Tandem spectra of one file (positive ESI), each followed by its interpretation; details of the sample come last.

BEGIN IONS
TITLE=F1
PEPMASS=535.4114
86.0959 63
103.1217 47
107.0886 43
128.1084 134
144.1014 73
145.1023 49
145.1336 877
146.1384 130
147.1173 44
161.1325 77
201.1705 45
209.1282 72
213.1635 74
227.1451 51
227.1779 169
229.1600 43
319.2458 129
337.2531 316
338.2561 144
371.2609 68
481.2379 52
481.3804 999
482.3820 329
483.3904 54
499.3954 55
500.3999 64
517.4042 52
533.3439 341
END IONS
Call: Losses from the precursor: 3 H2O to 481.3804. Fragments with one fitting formula: 161.1325 C12H17+, 145.1336 C7H17N2O+. No confident formula. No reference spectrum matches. Elutes at 5.4 min.

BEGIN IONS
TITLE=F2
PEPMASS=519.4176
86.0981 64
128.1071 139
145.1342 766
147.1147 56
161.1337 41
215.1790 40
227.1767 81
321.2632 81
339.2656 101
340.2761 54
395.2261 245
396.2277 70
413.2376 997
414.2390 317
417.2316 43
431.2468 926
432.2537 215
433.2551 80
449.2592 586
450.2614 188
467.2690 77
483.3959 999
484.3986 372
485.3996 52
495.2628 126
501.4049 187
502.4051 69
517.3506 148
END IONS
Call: Ion C31H55N2O4+, likely [M+H]+ of C31H54N2O4; structure open. Some main peaks are unassigned, so the spectrum may be mixed. Elutes at 6.0 min.

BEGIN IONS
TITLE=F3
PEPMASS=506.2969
70.0667 92
86.0965 169 C5H12N+
101.0722 98
102.0543 71 C4H8NO2+
120.0815 999 C8H10N+
121.0840 85
129.1043 64
130.0851 89
147.1112 117
159.0919 122 C10H11N2+
173.0906 91
185.0927 76 C8H13N2O3+
185.1677 70
187.1444 146 C9H19N2O2+
197.1275 94
199.1063 142 C7H13N5O2+•
212.1018 125
215.1392 117 C10H19N2O3+
227.1025 107 C10H15N2O4+
229.1534 76
249.1219 68
258.1448 106 C11H20N3O4+
267.1494 259 C17H19N2O+
276.1488 112
307.1349 86
373.2085 332 C16H29N4O6+
374.2093 95
474.2553 139
END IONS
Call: Ion C25H40N5O6+, likely [M+H]+ of C25H39N5O6; structure open. This scan alone may not settle the call. Estimated probability 0.85. Elutes at 3.8 min.
Chance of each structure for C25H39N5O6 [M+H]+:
  CCC(C)C(N)C(=O)NC(C(=O)NC(CCC(N)=O)C(=O)NC(Cc1ccccc1)C(=O)O)C(C)C (in silico), p=0.06
  CC(C)CC(N)C(=O)NC(C(=O)NC(CCC(N)=O)C(=O)NC(Cc1ccccc1)C(=O)O)C(C)C (in silico), p=0.05
  not listed, p=0.89

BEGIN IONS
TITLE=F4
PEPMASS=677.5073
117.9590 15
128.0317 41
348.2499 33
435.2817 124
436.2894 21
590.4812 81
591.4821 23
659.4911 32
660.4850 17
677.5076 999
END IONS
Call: Ion C37H70N2NaO7+, likely [M+Na]+ of C37H70N2O7; structure open. Elutes at 10.5 min.

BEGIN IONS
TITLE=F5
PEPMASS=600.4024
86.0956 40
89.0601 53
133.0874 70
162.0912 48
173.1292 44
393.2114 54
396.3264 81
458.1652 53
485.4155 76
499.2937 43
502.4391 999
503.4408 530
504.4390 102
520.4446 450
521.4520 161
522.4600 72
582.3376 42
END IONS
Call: Losses from the precursor: SO3 to 520.4446. Fragments with one fitting formula: 89.0601 C4H9O2+. No confident formula. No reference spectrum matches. Elutes at 4.7 min.

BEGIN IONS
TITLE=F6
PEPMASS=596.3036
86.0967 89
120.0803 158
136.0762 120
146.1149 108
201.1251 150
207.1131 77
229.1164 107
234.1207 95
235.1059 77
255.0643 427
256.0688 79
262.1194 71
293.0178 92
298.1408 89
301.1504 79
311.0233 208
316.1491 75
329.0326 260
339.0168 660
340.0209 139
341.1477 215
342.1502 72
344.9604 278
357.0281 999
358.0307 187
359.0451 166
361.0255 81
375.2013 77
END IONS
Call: Fragments with one fitting formula: 136.0762 C8H10NO+, 86.0967 C5H12N+. No confident formula. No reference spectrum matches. Elutes at 4.4 min.

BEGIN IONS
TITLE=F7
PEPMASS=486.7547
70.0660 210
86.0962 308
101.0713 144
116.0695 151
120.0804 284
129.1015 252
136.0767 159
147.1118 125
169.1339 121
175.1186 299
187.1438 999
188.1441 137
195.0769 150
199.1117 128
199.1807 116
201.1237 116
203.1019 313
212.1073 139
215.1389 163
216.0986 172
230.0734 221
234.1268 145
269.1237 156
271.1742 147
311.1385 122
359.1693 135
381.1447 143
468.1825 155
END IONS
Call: Fragments with one fitting formula: 169.1339 C9H17N2O+, 136.0767 C8H10NO+, 101.0713 C4H9N2O+, 86.0962 C5H12N+. No confident formula. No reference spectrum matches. Elutes at 3.8 min.

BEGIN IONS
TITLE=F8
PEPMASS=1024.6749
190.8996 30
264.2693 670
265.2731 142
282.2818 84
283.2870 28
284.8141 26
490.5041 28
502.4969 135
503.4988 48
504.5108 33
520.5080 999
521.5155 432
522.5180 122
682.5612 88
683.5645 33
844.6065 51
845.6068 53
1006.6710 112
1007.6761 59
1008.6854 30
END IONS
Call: Composition C52H98NO18+; not identified further. Some main peaks are unassigned, so the spectrum may be mixed. Elutes at 9.5 min.

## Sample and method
Organism: Acinonyx jubatus
Acquired on: maXis
Treatment: original diet (Special Beef)
Health: healthy
Material: feces
Method: C18 positive ESI maXis
Project: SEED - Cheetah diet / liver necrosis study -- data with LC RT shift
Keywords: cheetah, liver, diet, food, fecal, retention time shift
